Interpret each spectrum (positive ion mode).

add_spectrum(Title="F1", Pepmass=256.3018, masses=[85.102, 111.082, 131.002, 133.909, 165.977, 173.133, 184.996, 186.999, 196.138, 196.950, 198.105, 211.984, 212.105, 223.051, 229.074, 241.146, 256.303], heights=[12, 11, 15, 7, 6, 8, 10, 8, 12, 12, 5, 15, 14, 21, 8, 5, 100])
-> Low-mass fragments fit 85.102 C6H13+. RT = 8.2 min

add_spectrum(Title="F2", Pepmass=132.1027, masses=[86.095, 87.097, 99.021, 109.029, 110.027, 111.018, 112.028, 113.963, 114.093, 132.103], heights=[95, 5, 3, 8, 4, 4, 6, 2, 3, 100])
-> Tentatively Leucine, CC(C)CC(N)C(=O)O or a related isomer (C6H13NO2, [M+H]+). Likely class: Carboxylic acids and derivatives. This scan alone may not settle the call. RT = 8.0 min.
Peak assignments: m/z 86.095 C5H12N+ (CH2O2 lost); m/z 132.103 C6H14NO2+ precursor
Possible structures for C6H13NO2 [M+H]+ (probability): 57% Leucine, CC(C)CC(N)C(=O)O; 6% Isoleucine, CCC(C)C(N)C(=O)O; 37% other

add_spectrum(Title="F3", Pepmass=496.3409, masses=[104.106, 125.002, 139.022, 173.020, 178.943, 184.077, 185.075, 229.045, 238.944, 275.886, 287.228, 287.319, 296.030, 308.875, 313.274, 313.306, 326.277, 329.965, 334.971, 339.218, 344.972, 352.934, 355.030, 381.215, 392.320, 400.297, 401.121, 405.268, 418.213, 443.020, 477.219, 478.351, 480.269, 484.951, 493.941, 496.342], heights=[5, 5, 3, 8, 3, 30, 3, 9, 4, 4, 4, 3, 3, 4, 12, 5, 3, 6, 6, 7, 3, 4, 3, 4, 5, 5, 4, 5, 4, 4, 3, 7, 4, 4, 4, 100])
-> Ion formula probably C24H51NO7P+. RT = 7.7 min

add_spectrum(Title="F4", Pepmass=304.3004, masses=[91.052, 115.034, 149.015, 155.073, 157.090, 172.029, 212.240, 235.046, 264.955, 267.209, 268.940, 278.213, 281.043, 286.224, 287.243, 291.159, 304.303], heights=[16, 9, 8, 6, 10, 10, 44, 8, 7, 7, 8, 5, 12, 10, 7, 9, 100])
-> The ion is C21H38N+. RT = 7.4 min

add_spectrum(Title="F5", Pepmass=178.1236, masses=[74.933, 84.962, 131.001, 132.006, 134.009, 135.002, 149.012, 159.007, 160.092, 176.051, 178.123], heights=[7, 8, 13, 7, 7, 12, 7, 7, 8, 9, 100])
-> Ion formula probably C11H16NO+. This scan alone may not settle the call. RT = 7.7 min

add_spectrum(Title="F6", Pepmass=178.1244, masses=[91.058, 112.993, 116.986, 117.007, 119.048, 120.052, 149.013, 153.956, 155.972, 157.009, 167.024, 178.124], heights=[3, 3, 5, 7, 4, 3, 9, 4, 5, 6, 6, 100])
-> The ion is C11H16NO+. This scan alone may not settle the call. RT = 8.2 min

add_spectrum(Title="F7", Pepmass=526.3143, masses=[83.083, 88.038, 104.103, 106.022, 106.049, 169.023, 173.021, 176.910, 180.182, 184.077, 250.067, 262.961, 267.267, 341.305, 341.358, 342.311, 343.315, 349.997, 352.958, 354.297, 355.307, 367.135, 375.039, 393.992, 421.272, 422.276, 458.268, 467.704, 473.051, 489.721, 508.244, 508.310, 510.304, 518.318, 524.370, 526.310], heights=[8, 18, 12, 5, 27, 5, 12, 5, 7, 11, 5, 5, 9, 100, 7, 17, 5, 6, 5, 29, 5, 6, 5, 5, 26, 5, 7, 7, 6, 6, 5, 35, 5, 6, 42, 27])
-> Likely the lipid LPS 18:0 (C24H48NO9P, [M+H]+). RT = 8.4 min.
Peak assignments: m/z 88.038 C3H6NO2+; m/z 106.049 C3H8NO3+; m/z 173.021 C3H10O6P+; m/z 184.077 C12H10NO+; m/z 267.267 C18H35O+; m/z 341.305 C21H41O3+; m/z 354.297 C21H40NO3+; m/z 421.272 C21H42O6P+; m/z 458.268 C23H41NO6P+ (CH8O3 lost); m/z 526.310 C24H49NO9P+ precursor

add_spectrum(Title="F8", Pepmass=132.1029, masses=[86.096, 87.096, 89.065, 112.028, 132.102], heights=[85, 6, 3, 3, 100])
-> Tentatively Leucine, CC(C)CC(N)C(=O)O or a related isomer (C6H13NO2, [M+H]+). Likely class: Carboxylic acids and derivatives. RT = 7.6 min.
Peak assignments: m/z 86.096 C5H12N+ (CH2O2 lost); m/z 132.102 C6H14NO2+ precursor
Possible structures for C6H13NO2 [M+H]+ (probability): 61% Leucine, CC(C)CC(N)C(=O)O; 7% Isoleucine, CCC(C)C(N)C(=O)O; 32% other

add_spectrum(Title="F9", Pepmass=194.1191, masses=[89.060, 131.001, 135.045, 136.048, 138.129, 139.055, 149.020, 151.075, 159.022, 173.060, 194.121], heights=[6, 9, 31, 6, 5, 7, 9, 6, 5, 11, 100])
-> Neutral losses: C3H9N to 135.045. Low-mass fragments fit 138.129 C9H16N+, 89.060 C4H9O2+. RT = 7.5 min

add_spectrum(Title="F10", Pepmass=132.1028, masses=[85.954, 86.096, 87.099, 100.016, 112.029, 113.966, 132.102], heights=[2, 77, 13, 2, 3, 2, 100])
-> Tentatively Leucine, CC(C)CC(N)C(=O)O or a related isomer (C6H13NO2, [M+H]+). Likely class: Carboxylic acids and derivatives. RT = 8.4 min.
Peak assignments: m/z 86.096 C5H12N+ (CH2O2 lost); m/z 132.102 C6H14NO2+ precursor
Possible structures for C6H13NO2 [M+H]+ (probability): 61% Leucine, CC(C)CC(N)C(=O)O; 7% Isoleucine, CCC(C)C(N)C(=O)O; 32% other

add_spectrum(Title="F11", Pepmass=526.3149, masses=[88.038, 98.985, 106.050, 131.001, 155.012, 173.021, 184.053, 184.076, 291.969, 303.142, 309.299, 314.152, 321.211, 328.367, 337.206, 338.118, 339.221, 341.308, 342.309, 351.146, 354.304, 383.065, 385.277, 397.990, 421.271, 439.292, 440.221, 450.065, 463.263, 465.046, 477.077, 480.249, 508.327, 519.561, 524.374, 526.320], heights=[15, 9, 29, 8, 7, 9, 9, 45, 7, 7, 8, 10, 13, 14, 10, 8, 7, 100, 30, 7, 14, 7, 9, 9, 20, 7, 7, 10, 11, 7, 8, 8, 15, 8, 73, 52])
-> Low-mass fragments fit 106.050 C3H8NO3+, 88.038 C3H6NO2+. RT = 8.4 min

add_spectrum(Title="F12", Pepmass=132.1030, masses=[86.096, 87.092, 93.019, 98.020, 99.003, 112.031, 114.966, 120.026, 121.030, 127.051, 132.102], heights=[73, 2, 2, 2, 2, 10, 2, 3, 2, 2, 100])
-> Ion C6H14NO2+, likely [M+H]+ of C6H13NO2; structure open. This scan alone may not settle the call. RT = 7.8 min.
Peak assignments: m/z 86.096 C5H12N+ (CH2O2 lost); m/z 132.102 C6H14NO2+ precursor
Possible structures for C6H13NO2 [M+H]+ (probability): 23% Isoleucine, CCC(C)C(N)C(=O)O; 5% Leucine, CC(C)CC(N)C(=O)O; 72% other

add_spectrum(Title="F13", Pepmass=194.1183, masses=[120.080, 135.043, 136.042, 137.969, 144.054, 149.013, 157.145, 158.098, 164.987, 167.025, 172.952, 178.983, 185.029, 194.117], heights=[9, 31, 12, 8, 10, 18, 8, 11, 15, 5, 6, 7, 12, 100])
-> The ion is C11H16NO2+. This scan alone may not settle the call. RT = 7.5 min

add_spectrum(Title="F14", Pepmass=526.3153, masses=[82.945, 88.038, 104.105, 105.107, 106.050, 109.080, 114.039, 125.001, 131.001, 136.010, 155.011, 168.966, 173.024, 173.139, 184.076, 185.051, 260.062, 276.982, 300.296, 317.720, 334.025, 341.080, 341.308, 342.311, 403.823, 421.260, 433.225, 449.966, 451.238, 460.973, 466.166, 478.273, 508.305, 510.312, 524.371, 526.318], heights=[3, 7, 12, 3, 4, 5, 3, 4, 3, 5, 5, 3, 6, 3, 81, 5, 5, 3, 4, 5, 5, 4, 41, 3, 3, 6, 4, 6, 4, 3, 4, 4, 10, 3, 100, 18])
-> The ion is C24H49NO9P+. Likely class: Glycerophospholipids. RT = 8.5 min.
Peak assignments: m/z 88.038 C3H6NO2+; m/z 184.076 C12H10NO+; m/z 341.308 C21H41O3+; m/z 421.260 C24H37O6+; m/z 508.305 C24H47NO8P+ (H2O lost); m/z 526.318 C24H49NO9P+ precursor

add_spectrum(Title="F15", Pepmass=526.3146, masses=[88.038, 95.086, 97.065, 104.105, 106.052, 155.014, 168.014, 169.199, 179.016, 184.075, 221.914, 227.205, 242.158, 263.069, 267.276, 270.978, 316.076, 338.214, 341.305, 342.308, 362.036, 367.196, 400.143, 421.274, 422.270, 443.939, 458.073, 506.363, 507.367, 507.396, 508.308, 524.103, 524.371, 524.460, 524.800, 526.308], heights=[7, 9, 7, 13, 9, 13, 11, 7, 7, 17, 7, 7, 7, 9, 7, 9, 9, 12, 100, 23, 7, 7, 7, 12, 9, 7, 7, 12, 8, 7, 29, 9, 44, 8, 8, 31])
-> A weak lead: LPS 18:0, C24H48NO9P, [M+H]+. RT = 8.4 min.
Peak assignments: m/z 88.038 C3H6NO2+; m/z 95.086 C7H11+; m/z 97.065 C6H9O+; m/z 104.105 C5H14NO+; m/z 316.076 C9H19NO9P+; m/z 341.305 C21H41O3+; m/z 421.274 C21H42O6P+; m/z 508.308 C24H47NO8P+ (H2O lost); m/z 526.308 C24H49NO9P+ precursor

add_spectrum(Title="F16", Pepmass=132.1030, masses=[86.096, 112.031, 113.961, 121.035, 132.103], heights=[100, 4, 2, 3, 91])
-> Tentatively Leucine, CC(C)CC(N)C(=O)O or a related isomer (C6H13NO2, [M+H]+). Likely class: Carboxylic acids and derivatives. RT = 7.9 min.
Peak assignments: m/z 86.096 C5H12N+ (CH2O2 lost); m/z 132.103 C6H14NO2+ precursor
Possible structures for C6H13NO2 [M+H]+ (probability): 61% Leucine, CC(C)CC(N)C(=O)O; 7% Isoleucine, CCC(C)C(N)C(=O)O; 32% other

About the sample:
Instrument: maXis
Run type: blank
Project: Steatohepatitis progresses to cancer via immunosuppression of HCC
Keywords: HCC, NAFLD, NASH
